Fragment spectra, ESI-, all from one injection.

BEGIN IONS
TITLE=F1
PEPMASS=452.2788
452.279 100 C21H43NO7P- precursor
171.006 46 C3H8O6P-
152.996 34 C3H6O5P-
136.967 2
96.969 8 H2O4P-
78.959 100 O3P-
END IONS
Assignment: [M-H]- of C21H44NO7P; probably GPNAE 16:0, CCCCCCCCCCCCCCCC(=O)NCCOP(=O)(O)OCC(O)CO or a near isomer. Confidence 0.79. CE 27.5.
Possible structures for C21H44NO7P [M-H]- (probability): GPNAE 16:0, CCCCCCCCCCCCCCCC(=O)NCCOP(=O)(O)OCC(O)CO: 0.79; CCCCCCCCCCCCCCCC(=O)C(CN)OP(=O)(O)OCC(O)CO: 0.09; none of these: 0.12

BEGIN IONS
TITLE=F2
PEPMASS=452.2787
452.279 25 C21H43NO7P- precursor
255.233 100 C16H31O2- (loss of C5H12NO5P)
78.959 2
END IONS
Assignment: A weak lead: LPE 16:0, C21H44NO7P, [M-H]-. Confidence 0.67. CE 27.5.

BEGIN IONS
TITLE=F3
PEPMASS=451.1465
451.146 68 C18H27O13- precursor
353.109 9 C13H21O11- (loss of C5H6O2)
191.056 9 C7H11O6-
179.056 14 C6H11O6-
173.045 100 C7H9O5-
155.035 17 C7H7O4-
143.035 3
137.025 13 C7H5O3-
119.035 7 C4H7O4-
115.040 14 C5H7O3-
113.024 3
111.045 31 C6H7O2-
111.009 11 C5H3O3-
101.024 10 C4H5O3-
99.045 6 C5H7O2-
99.009 7 C4H3O3-
93.034 54 C6H5O-
89.024 15 C3H5O3-
87.009 3
85.029 5 C4H5O2-
83.050 3
73.030 13 C3H5O2-
71.014 11 C3H3O2-
59.014 25 C2H3O2-
END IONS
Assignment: Ion C18H27O13-, likely [M-H]- of C18H28O13; structure open. Confidence 0.76. CE 27.5.

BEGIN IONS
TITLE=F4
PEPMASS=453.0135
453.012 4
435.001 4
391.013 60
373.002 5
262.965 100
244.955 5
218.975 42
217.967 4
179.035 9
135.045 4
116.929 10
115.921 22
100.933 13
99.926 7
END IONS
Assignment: Reads as inorganic or metal-containing ion. Confidence 0.80. CE 27.5.

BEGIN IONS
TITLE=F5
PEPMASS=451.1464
179.035 5 C9H7O4-
135.045 3
113.024 100 C5H5O3-
END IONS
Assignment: Best ion formula, uncertain: C18H27O13-. Confidence 0.68. CE 27.5.

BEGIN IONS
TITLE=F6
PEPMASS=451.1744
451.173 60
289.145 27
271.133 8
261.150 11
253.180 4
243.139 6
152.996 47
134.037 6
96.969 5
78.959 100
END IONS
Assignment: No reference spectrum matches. Candidate ion formulas, none certain: C19H32O10P- 0.86. Top candidate: [M-H]- of C19H33O10P. If C19H32O10P-: main product ions: 289.145 C17H21O4-, 271.133 C17H19O3-, 261.150 C16H21O3-, 253.180 C15H25O3-, 243.139 C16H19O2-, 152.996 C3H6O5P-, 96.969 H2O4P-, 78.959 O3P-. CE 27.5.

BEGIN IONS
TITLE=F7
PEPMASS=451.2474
451.247 39 C21H40O8P- precursor
171.007 4
152.996 100 C3H6O5P-
96.969 4
78.959 27 O3P-
END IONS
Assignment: Probably LPA 18:1;O, C21H41O8P, as [M-H]-. Confidence 0.87. CE 27.5.

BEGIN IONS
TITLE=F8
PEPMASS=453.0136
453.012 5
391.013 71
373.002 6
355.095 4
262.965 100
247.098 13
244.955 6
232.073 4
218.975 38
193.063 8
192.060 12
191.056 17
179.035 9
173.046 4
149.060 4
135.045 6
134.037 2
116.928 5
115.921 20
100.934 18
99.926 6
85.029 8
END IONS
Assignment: Reads as inorganic or metal-containing ion. Confidence 0.80. CE 27.5.

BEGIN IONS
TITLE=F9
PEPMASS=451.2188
391.245 3
391.197 67 C18H31O9- (loss of C2H4O2)
353.089 10
349.187 11 C16H29O8- (loss of C4H6O3)
331.177 15 C16H27O7- (loss of C4H8O4)
277.073 5
233.082 16 C13H13O4-
205.051 3
191.056 45 C7H11O6-
187.134 8 C10H19O3-
179.035 24 C9H7O4-
173.046 22 C7H9O5-
161.046 4 C6H9O5-
147.045 2
135.045 33 C8H7O2-
119.035 7 C4H7O4-
113.024 14 C5H5O3-
111.045 3
101.025 17 C4H5O3-
93.034 10 C6H5O-
89.024 18 C3H5O3-
87.009 3
85.029 13 C4H5O2-
73.029 10 C3H5O2-
71.014 24 C3H3O2-
59.014 100 C2H3O2-
END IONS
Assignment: Ion C20H35O11-, likely [M+CH3COO]- of C18H32O9; structure open. Confidence 0.82. CE 27.5.

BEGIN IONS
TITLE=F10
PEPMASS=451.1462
391.235 3
89.024 100 C3H5O3-
88.988 47 C2HO4-
71.014 5 C3H3O2-
60.993 7 CHO3-
59.014 10 C2H3O2-
END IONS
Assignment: Best ion formula, uncertain: C18H27O13-. Confidence 0.81. CE 27.5.

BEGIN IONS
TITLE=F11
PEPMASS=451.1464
179.056 14 C6H11O6-
173.046 100 C7H9O5-
155.035 13 C7H7O4-
143.035 9 C6H7O4-
137.025 17 C7H5O3-
129.020 2
119.035 5 C4H7O4-
115.040 7 C5H7O3-
113.024 5 C5H5O3-
111.045 29 C6H7O2-
101.024 6 C4H5O3-
99.045 5 C5H7O2-
99.009 5 C4H3O3-
93.034 34 C6H5O-
89.024 13 C3H5O3-
85.029 4
83.050 6 C5H7O-
73.029 15 C3H5O2-
71.014 7 C3H3O2-
59.014 17 C2H3O2-
END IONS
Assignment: Ion C18H27O13-, likely [M-H]- of C18H28O13; structure open. Confidence 0.76. CE 27.5.

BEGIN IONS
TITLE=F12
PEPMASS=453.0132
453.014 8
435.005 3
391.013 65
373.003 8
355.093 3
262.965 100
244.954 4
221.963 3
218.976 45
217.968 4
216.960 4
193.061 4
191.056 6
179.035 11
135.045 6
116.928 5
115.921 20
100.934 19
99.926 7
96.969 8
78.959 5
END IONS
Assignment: Reads as inorganic or metal-containing ion. Confidence 0.80. CE 27.5.

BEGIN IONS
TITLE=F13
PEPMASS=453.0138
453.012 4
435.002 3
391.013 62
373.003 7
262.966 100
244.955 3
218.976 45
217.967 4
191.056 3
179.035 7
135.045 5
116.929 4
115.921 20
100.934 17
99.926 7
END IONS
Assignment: Reads as inorganic or metal-containing ion. Confidence 0.80. CE 27.5.

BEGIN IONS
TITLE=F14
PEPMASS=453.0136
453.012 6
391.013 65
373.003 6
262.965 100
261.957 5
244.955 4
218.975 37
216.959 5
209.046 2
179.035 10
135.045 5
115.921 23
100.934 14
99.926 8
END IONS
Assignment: Reads as inorganic or metal-containing ion. Confidence 0.80. CE 27.5.

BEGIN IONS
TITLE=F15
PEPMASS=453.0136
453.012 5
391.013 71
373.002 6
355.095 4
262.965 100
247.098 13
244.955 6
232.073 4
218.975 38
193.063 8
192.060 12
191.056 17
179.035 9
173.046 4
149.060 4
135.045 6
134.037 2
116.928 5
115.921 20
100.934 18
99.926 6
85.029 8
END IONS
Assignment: Reads as inorganic or metal-containing ion. Confidence 0.80. CE 27.5.

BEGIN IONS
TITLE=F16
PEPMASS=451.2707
451.271 28 C25H39O7- precursor
277.218 22 C18H29O2- (loss of C7H10O5)
173.046 100 C7H9O5-
155.035 5 C7H7O4-
137.025 6 C7H5O3-
111.045 6 C6H7O2-
93.035 20 C6H5O-
71.014 2
67.019 3
59.014 2
END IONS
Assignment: Best ion formula, uncertain: C25H39O7-. Confidence 0.84. CE 27.5.

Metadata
Study organism: Coptis chinensis
Mass spectrometer: Q Exactive
Dataset: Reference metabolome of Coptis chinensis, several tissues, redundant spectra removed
